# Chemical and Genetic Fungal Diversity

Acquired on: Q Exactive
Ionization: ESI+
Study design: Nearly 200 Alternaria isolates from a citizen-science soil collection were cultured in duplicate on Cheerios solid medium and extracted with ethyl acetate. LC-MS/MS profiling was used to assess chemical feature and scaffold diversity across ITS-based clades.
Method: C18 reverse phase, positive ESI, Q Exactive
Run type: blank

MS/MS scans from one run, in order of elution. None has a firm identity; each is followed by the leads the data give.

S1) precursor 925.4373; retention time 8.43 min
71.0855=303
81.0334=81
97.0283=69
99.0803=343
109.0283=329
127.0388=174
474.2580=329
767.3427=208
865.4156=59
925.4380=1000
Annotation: Tentative composition C44H70NaO19+. (p = 0.69)

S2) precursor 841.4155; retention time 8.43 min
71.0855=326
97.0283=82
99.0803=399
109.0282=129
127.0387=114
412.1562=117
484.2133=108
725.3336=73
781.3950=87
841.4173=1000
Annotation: Tentative composition C40H66NaO17+. (p = 0.64)

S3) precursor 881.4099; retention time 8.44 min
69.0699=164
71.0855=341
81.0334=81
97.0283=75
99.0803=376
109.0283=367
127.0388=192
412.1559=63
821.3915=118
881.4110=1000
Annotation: Losses from the precursor: C2H4O2 to 821.3915. Low-mass fragments fit 127.0388 C6H7O3+, 109.0283 C6H5O2+, 99.0803 C6H11O+, 97.0283 C5H5O2+, 81.0334 C5H5O+, 71.0855 C5H11+, 69.0699 C5H9+.

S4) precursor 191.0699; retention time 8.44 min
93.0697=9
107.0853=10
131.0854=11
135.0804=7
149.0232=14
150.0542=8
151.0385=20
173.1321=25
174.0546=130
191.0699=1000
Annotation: Reads as calcium adduct ion (CaC5H15N2O3+). (p = 0.57)

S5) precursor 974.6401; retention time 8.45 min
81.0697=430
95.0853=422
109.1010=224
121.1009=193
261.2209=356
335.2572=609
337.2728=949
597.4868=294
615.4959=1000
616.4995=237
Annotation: Low-mass fragments fit 121.1009 C9H13+, 109.1010 C8H13+, 95.0853 C7H11+, 81.0697 C6H9+.

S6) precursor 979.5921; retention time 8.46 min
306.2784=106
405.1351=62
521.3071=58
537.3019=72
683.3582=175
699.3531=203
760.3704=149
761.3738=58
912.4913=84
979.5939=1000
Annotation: Not annotated.

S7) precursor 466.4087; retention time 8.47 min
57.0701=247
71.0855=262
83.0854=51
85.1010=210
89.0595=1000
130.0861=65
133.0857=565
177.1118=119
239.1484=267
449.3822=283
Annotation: Tentatively CCCCCCCCCCCCCCCOCCOCCOCCOCCOCCO or a related isomer (C25H52O6, [M+NH4]+). (p = 0.56).
Possible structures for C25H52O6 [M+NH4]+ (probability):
  56% CCCCCCCCCCCCCCCOCCOCCOCCOCCOCCO
  44% other

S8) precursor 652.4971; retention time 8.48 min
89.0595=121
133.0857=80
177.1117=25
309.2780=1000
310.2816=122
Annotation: Tentatively CCCCCCCCC=CCCCCCCCC(=O)OCCOCCOCCOCCOCCOCCOCCOCCO or a related isomer (C34H66O10, [M+NH4]+). Likely class: Fatty Acyls. (p = 0.59).
Possible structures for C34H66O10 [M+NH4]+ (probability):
  59% CCCCCCCCC=CCCCCCCCC(=O)OCCOCCOCCOCCOCCOCCOCCOCCO
  41% other
